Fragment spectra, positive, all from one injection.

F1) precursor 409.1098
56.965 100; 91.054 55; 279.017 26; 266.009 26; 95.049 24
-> Ion formula C17H22NaO10+; adduct and structure open. A better scan would help confirm this. Much of the strong signal is not assigned to this ion.

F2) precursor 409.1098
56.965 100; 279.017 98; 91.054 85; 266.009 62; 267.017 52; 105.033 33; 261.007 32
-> Ion formula C17H22NaO10+; adduct and structure open. A better scan would help confirm this. Much of the strong signal is not assigned to this ion.

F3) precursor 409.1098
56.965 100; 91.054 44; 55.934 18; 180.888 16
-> Ion formula C17H22NaO10+; adduct and structure open. A better scan would help confirm this. Much of the strong signal is not assigned to this ion.

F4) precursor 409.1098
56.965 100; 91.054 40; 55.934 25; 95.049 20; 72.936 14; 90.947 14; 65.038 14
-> Ion formula C17H22NaO10+; adduct and structure open. A better scan would help confirm this. Much of the strong signal is not assigned to this ion.

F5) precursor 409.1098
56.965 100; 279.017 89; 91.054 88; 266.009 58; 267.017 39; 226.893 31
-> Ion formula C17H22NaO10+; adduct and structure open. A better scan would help confirm this. Much of the strong signal is not assigned to this ion.

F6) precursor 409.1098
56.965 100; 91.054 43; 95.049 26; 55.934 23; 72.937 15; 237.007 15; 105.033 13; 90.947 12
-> Ion formula C17H22NaO10+; adduct and structure open. A better scan would help confirm this. Much of the strong signal is not assigned to this ion.

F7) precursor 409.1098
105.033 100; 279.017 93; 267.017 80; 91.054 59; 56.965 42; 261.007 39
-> Ion formula C17H22NaO10+; adduct and structure open. A better scan would help confirm this. Much of the strong signal is not assigned to this ion.

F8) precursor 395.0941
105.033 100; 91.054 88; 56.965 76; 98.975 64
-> Ion C16H20NaO10+, likely [M+Na]+ of C16H20O10; structure open. A better scan would help confirm this. Estimated probability 0.79.
Peak assignments: 105.033 C7H5O+; 91.054 C7H7+

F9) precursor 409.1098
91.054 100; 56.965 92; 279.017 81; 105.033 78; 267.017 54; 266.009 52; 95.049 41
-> Ion formula C17H22NaO10+; adduct and structure open. A better scan would help confirm this. Much of the strong signal is not assigned to this ion.

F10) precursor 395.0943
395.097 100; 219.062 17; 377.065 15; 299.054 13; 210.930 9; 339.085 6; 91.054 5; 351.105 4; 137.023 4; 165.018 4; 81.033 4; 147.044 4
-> Losses from the precursor: CO2 to 351.105, C6H8O6 to 219.062. Fragments with one fitting formula: 91.054 C7H7+. Often a marker: 91.054 (benzyl or tropylium); isomers are possible. Formula: undetermined. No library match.

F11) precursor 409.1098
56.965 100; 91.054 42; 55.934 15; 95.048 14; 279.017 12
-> Ion formula C17H22NaO10+; adduct and structure open. A better scan would help confirm this. Much of the strong signal is not assigned to this ion.

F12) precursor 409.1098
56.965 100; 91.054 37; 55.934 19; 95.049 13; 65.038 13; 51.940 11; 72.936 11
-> Ion formula C17H22NaO10+; adduct and structure open. A better scan would help confirm this. Much of the strong signal is not assigned to this ion.

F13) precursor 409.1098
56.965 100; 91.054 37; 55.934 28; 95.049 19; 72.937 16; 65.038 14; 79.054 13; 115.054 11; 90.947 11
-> Ion formula C17H22NaO10+; adduct and structure open. A better scan would help confirm this. Much of the strong signal is not assigned to this ion.

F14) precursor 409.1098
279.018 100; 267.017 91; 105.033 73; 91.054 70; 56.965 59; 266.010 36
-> Ion formula C17H22NaO10+; adduct and structure open. A better scan would help confirm this. Much of the strong signal is not assigned to this ion.

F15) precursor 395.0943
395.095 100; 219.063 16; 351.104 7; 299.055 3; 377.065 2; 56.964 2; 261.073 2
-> Tentatively O=C(OCC(O)COC1OC(C(=O)O)C(O)C(O)C1O)c1ccccc1 or a related isomer (C16H20O10, [M+Na]+). Estimated probability 0.50.
Peak assignments: 395.095 C16H20NaO10+ (precursor); 351.104 C15H20NaO8+ loss of CO2; 299.055 C16H11O6+ loss of H9NaO4; 261.073 C12H14NaO5+; 219.063 C10H12NaO4+
Structure candidates for C16H20O10 [M+Na]+, most likely first: 0.50 O=C(OCC(O)COC1OC(C(=O)O)C(O)C(O)C1O)c1ccccc1; 0.50 not listed

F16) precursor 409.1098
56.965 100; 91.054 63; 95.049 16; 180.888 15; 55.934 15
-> Ion formula C17H22NaO10+; adduct and structure open. A better scan would help confirm this. Much of the strong signal is not assigned to this ion.

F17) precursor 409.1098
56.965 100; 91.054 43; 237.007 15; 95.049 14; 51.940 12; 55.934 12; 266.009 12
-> Ion formula C17H22NaO10+; adduct and structure open. A better scan would help confirm this. Much of the strong signal is not assigned to this ion.

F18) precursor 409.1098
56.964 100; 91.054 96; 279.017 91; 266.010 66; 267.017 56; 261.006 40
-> Ion formula C17H22NaO10+; adduct and structure open. A better scan would help confirm this. Much of the strong signal is not assigned to this ion.

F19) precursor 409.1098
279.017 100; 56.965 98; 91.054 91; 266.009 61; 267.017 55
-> Ion formula C17H22NaO10+; adduct and structure open. A better scan would help confirm this. Much of the strong signal is not assigned to this ion.

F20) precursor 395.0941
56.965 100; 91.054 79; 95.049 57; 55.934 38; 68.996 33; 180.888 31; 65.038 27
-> Ion C16H20NaO10+, likely [M+Na]+ of C16H20O10; structure open. A better scan would help confirm this. Estimated probability 0.79.
Peak assignments: 95.049 C6H7O+; 91.054 C7H7+; 68.996 C3HO2+; 65.038 C5H5+

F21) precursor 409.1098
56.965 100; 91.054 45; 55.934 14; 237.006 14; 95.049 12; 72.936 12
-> Ion formula C17H22NaO10+; adduct and structure open. A better scan would help confirm this. Much of the strong signal is not assigned to this ion.

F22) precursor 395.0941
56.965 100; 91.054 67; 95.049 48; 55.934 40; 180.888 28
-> Tentative composition C16H20NaO10+. A better scan would help confirm this. Much of the strong signal is not assigned to this ion.

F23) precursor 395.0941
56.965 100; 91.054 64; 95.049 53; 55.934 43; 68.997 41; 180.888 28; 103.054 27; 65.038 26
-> Ion C16H20NaO10+, likely [M+Na]+ of C16H20O10; structure open. A better scan would help confirm this. Estimated probability 0.79.
Peak assignments: 103.054 C8H7+; 95.049 C6H7O+; 91.054 C7H7+; 68.997 C3HO2+; 65.038 C5H5+

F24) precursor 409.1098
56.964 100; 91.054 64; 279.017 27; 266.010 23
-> Ion formula C17H22NaO10+; adduct and structure open. A better scan would help confirm this. Much of the strong signal is not assigned to this ion.

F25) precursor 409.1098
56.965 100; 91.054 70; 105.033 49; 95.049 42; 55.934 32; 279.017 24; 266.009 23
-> Ion formula C17H22NaO10+; adduct and structure open. A better scan would help confirm this. Much of the strong signal is not assigned to this ion.

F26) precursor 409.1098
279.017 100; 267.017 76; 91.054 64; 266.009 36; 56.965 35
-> Ion formula C17H22NaO10+; adduct and structure open. A better scan would help confirm this. Much of the strong signal is not assigned to this ion.

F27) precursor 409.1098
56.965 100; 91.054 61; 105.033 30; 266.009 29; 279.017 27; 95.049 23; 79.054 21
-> Ion formula C17H22NaO10+; adduct and structure open. A better scan would help confirm this. Much of the strong signal is not assigned to this ion.

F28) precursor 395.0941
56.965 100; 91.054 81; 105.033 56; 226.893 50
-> Tentative composition C16H20NaO10+. A better scan would help confirm this. Much of the strong signal is not assigned to this ion.

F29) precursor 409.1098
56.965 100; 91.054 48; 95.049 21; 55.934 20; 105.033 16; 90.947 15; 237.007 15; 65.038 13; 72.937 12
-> Ion formula C17H22NaO10+; adduct and structure open. A better scan would help confirm this. Much of the strong signal is not assigned to this ion.
